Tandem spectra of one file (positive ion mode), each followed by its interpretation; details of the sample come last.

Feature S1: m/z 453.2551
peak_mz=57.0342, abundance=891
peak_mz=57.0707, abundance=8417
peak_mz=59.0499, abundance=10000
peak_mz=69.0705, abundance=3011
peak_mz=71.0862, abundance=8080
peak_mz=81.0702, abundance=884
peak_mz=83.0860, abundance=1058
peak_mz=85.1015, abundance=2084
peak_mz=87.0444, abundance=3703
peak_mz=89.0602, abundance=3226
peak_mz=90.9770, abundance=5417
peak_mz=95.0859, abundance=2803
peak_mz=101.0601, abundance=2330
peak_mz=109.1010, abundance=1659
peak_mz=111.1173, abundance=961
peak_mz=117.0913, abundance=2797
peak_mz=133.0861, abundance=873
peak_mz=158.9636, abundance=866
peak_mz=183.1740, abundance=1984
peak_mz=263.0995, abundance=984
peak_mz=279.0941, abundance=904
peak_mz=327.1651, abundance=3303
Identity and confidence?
Fragments with one fitting formula: 133.0861 C6H13O3+, 117.0913 C6H13O2+, 111.1173 C8H15+, 109.1010 C8H13+, 101.0601 C5H9O2+, 95.0859 C7H11+, 89.0602 C4H9O2+, 87.0444 C4H7O2+, 85.1015 C6H13+, 83.0860 C6H11+, 81.0702 C6H9+, 71.0862 C5H11+, 69.0705 C5H9+, 57.0342 C3H5O+. Observed at 44.9 min.

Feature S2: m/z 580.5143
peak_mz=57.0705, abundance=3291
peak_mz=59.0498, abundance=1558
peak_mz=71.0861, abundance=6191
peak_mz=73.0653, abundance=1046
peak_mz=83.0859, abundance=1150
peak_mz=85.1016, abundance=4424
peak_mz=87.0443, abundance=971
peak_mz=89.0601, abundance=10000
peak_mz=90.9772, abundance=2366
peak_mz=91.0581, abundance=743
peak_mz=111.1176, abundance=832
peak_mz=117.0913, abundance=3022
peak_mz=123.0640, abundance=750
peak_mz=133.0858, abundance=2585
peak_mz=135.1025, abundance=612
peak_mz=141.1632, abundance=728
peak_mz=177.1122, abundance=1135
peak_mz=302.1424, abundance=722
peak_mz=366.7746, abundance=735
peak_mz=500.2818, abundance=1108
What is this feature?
Ion C32H70NO7+, likely [M+NH4]+ of C32H66O7; structure open. Observed at 45.4 min.
Candidates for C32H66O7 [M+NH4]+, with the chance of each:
- CCCCCCCCCCCCCCCCCCCCOCCOCCOCCOCCOCCOCCO (in silico), p=0.17
- CCCCCCCCCCOCCOCCOCCOCCOCCOCCOCCCCCCCCCC, p=0.04
- none of these, p=0.79
Peak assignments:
- 57.0705: C4H9+
- 59.0498: C3H7O+
- 71.0861: C5H11+
- 73.0653: C4H9O+
- 83.0859: C6H11+
- 85.1016: C6H13+
- 87.0443: C4H7O2+
- 111.1176: C8H15+
- 117.0913: C6H13O2+
- 135.1025: C6H15O3+
- 141.1632: C10H21+

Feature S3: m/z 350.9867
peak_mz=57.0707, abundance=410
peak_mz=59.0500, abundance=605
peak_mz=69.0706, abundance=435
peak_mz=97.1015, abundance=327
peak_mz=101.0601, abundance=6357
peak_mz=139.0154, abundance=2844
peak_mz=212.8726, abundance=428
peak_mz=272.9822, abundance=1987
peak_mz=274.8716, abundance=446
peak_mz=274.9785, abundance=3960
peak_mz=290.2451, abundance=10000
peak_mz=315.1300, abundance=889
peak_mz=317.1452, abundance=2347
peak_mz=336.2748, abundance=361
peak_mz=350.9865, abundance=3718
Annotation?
Tentative composition C9H18Cl3NaO4P+. The selected precursor is its M+2 isotope peak. Observed at 45.4 min.

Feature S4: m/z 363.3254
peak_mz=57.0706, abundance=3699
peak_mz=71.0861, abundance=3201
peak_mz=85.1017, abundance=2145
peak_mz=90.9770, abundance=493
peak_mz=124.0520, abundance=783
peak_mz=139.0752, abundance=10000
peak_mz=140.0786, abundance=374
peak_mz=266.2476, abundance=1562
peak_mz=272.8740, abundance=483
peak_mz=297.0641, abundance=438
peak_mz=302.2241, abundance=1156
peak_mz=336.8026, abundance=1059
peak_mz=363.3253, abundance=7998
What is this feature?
[M+H]+ of C24H42O2; a weak lead is 4-hexadecyl-1,2-dimethoxybenzene, CCCCCCCCCCCCCCCCc1ccc(OC)c(OC)c1 or something close to it. Observed at 45.5 min.
Candidates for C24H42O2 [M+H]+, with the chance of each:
- 4-hexadecyl-1,2-dimethoxybenzene, CCCCCCCCCCCCCCCCc1ccc(OC)c(OC)c1, p=0.52
- none of these, p=0.48
Peak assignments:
- 57.0706: C4H9+
- 71.0861: C5H11+
- 85.1017: C6H13+
- 139.0752: C8H11O2+
- 363.3253: precursor

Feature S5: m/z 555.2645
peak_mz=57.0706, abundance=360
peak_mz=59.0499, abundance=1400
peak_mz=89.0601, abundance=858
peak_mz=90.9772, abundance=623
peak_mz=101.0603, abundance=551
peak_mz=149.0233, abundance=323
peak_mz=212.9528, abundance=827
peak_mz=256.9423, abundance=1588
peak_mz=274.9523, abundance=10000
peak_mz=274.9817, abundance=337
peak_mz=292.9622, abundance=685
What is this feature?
Fragments with one fitting formula: 101.0603 C5H9O2+, 89.0601 C4H9O2+. Observed at 45.8 min.

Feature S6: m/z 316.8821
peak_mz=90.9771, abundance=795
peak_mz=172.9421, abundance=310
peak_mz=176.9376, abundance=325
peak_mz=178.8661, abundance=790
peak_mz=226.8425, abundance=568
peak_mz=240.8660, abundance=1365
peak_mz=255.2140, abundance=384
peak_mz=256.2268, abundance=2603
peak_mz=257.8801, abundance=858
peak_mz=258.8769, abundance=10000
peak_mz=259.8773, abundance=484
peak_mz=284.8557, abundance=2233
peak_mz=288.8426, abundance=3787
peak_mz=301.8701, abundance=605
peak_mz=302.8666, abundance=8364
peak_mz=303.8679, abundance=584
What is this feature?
Likely inorganic or metal-containing ion. Observed at 46.0 min.

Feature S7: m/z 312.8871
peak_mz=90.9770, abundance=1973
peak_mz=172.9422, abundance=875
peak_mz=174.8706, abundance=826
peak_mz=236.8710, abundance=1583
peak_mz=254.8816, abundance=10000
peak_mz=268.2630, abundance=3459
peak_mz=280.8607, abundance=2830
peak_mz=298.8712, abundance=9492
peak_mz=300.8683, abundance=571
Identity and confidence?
Likely inorganic or metal-containing ion. Observed at 46.1 min.

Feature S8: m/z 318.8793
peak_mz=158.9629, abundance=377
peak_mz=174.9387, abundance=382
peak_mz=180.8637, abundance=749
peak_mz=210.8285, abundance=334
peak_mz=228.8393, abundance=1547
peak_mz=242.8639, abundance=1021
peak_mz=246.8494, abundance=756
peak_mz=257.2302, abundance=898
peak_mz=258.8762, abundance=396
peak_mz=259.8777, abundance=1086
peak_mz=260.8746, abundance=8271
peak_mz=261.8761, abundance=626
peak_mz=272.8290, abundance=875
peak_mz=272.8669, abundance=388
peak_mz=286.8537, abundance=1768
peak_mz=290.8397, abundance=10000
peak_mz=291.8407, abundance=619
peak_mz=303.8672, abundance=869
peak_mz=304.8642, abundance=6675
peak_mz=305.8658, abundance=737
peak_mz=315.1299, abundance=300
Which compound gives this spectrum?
Likely inorganic or metal-containing ion. Observed at 46.1 min.

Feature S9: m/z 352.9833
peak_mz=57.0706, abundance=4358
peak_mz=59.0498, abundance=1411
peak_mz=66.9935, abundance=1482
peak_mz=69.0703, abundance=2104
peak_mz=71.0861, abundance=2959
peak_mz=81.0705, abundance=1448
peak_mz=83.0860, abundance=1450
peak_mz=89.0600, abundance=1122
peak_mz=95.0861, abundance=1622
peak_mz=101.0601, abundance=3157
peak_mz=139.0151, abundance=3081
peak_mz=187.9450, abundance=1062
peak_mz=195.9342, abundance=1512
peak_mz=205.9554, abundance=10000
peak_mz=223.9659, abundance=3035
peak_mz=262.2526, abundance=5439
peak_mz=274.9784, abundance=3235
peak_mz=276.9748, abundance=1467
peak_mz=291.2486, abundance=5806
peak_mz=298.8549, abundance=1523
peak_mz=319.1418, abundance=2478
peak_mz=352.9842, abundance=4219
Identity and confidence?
Fragments with one fitting formula: 101.0601 C5H9O2+, 95.0861 C7H11+, 89.0600 C4H9O2+, 83.0860 C6H11+, 81.0705 C6H9+, 71.0861 C5H11+, 69.0703 C5H9+, 59.0498 C3H7O+. Observed at 46.2 min.

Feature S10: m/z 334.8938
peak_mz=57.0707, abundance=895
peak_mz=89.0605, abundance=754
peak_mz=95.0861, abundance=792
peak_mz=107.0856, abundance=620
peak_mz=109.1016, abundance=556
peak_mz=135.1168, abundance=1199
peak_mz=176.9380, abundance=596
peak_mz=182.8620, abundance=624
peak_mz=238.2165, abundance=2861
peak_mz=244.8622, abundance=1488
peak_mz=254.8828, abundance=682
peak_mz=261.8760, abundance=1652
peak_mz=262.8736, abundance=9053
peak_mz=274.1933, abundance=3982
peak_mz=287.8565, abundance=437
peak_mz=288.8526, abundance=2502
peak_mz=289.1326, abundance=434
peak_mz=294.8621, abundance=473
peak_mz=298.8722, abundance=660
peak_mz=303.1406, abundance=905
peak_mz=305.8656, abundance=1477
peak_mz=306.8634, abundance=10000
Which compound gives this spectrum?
Mass differences fit C2H4 to 306.8634, C2H6O to 288.8526. Fragments with one fitting formula: 109.1016 C8H13+, 107.0856 C8H11+, 95.0861 C7H11+, 89.0605 C4H9O2+. Observed at 46.3 min.

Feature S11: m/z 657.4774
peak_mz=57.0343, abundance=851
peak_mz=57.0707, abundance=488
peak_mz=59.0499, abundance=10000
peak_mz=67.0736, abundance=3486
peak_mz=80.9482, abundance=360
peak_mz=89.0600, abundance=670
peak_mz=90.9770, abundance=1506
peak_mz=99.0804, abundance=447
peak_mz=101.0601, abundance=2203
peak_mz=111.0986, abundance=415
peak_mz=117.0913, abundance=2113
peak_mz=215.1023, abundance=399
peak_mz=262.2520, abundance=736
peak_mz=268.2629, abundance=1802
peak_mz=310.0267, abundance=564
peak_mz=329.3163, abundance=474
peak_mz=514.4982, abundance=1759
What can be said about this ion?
[M+H]+ of C33H68O12, probably PPG (11), CC(O)COC(C)COC(C)COC(C)COC(C)COC(C)COC(C)COC(C)COC(C)COC(C)COC(C)CO. Observed at 46.4 min.
Candidates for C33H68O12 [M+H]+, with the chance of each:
- PPG (11), CC(O)COC(C)COC(C)COC(C)COC(C)COC(C)COC(C)COC(C)COC(C)COC(C)COC(C)CO, p=0.84
- none of these, p=0.16
Peak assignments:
- 57.0343: C3H5O+
- 57.0707: C4H9+
- 59.0499: C3H7O+
- 89.0600: C4H9O2+
- 99.0804: C6H11O+
- 101.0601: C5H9O2+
- 117.0913: C6H13O2+

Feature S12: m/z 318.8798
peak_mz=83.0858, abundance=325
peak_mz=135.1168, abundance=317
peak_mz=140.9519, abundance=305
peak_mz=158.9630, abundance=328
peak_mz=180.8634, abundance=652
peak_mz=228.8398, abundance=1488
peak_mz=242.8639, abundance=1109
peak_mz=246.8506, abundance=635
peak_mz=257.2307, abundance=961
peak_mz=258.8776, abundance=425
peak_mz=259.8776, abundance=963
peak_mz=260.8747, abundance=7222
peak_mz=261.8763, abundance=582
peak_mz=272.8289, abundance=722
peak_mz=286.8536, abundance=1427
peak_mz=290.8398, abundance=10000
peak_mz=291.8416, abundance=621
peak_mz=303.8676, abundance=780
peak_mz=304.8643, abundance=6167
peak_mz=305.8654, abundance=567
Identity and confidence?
Likely inorganic or metal-containing ion. Observed at 46.5 min.

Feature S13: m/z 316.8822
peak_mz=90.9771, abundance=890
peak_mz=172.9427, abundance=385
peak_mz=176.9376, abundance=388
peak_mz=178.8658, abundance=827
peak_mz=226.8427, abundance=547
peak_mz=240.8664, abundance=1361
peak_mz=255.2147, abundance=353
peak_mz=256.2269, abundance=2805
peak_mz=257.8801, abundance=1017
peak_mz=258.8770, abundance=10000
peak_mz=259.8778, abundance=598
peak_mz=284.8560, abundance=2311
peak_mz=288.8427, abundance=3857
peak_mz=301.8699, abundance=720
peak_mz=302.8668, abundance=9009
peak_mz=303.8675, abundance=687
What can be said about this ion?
Likely inorganic or metal-containing ion. Observed at 46.6 min.

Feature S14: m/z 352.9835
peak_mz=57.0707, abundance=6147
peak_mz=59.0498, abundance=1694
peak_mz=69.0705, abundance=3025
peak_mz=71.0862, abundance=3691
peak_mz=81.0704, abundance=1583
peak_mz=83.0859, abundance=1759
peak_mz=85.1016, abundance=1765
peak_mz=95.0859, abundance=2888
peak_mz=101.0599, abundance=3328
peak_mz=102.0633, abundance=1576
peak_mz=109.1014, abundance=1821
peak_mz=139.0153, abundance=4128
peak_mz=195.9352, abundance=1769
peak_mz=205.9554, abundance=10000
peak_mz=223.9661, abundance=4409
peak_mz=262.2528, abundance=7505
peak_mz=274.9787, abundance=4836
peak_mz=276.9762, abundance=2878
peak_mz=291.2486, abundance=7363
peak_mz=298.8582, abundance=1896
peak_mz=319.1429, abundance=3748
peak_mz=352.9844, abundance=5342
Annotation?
Fragments with one fitting formula: 109.1014 C8H13+, 101.0599 C5H9O2+, 95.0859 C7H11+, 85.1016 C6H13+, 83.0859 C6H11+, 81.0704 C6H9+, 71.0862 C5H11+, 69.0705 C5H9+, 59.0498 C3H7O+. Observed at 47.0 min.

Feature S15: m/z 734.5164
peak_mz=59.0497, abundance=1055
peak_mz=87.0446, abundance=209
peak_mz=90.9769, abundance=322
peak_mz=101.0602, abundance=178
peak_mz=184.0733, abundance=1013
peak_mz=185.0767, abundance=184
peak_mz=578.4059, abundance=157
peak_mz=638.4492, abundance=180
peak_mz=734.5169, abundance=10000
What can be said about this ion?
Fragments with one fitting formula: 101.0602 C5H9O2+, 87.0446 C4H7O2+, 59.0497 C3H7O+. Observed at 47.4 min.

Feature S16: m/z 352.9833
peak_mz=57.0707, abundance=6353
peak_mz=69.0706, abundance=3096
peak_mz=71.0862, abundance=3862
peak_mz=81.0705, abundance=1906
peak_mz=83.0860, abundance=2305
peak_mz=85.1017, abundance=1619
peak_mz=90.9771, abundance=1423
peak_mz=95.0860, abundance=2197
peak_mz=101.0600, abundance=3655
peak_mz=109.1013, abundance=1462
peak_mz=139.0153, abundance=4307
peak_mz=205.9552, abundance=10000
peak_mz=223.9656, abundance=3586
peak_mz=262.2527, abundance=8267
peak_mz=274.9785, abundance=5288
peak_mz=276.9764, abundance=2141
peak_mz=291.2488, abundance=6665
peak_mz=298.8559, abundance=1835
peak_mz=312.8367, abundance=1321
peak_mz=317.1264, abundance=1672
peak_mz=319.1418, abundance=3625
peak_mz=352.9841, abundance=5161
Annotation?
Fragments with one fitting formula: 109.1013 C8H13+, 101.0600 C5H9O2+, 95.0860 C7H11+, 85.1017 C6H13+, 83.0860 C6H11+, 81.0705 C6H9+, 71.0862 C5H11+, 69.0706 C5H9+. Observed at 47.6 min.

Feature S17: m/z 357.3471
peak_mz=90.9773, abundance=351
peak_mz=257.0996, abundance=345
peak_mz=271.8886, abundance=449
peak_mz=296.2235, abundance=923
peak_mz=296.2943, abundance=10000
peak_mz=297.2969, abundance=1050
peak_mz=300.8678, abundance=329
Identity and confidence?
Tentative composition C21H45N2O2+. Observed at 47.7 min.

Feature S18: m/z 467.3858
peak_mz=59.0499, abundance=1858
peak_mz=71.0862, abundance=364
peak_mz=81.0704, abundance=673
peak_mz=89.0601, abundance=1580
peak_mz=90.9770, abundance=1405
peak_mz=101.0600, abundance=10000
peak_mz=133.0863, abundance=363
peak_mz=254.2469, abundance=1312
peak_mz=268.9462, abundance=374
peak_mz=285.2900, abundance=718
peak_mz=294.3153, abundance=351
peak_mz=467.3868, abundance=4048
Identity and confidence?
Fragments with one fitting formula: 101.0600 C5H9O2+, 89.0601 C4H9O2+, 81.0704 C6H9+. Observed at 47.8 min.

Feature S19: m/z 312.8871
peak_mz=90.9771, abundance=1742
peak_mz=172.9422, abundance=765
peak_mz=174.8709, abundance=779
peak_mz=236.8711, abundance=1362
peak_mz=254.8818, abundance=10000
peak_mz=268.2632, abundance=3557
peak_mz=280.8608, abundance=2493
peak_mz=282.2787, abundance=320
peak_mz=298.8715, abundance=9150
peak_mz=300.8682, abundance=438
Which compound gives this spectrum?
Likely inorganic or metal-containing ion. Observed at 48.2 min.

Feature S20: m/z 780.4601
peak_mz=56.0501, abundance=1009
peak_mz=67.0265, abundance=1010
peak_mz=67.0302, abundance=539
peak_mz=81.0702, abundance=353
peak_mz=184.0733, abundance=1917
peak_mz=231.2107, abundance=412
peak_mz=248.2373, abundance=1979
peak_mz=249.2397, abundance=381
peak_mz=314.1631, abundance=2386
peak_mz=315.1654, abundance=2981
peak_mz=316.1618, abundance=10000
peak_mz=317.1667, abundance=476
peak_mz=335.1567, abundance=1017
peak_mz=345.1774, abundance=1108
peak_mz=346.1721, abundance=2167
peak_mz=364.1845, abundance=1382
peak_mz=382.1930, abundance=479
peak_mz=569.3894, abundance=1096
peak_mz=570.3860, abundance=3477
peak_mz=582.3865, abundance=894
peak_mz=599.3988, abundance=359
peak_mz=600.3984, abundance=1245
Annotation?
Mass differences fit C6H12O6 to 600.3984. Fragments with one fitting formula: 56.0501 C3H6N+. Observed at 48.4 min.

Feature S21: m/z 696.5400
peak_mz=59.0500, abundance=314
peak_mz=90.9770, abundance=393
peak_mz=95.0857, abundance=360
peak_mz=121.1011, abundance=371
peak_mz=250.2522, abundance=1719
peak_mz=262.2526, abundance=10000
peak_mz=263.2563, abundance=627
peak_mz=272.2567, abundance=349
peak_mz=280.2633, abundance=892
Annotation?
Ion formula C40H74NO8+; adduct and structure open. Observed at 48.6 min.

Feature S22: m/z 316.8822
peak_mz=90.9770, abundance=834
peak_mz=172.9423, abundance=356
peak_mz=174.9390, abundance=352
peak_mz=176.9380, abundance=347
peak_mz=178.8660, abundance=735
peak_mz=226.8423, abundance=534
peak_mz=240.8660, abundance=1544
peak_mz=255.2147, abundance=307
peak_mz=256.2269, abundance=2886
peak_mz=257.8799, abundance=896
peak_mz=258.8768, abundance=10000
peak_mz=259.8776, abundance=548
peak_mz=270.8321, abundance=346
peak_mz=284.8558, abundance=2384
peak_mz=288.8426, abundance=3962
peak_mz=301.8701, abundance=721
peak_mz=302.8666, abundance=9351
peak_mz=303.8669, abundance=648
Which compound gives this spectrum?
Likely inorganic or metal-containing ion. Observed at 49.1 min.

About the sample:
Organism or sample type: Bathymodiolus gladius
MS platform: Q Exactive
Preparation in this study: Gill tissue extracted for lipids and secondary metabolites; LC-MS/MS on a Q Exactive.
Sample: material: gill tissue
Data set: Bathymodiolus comp
MassIVE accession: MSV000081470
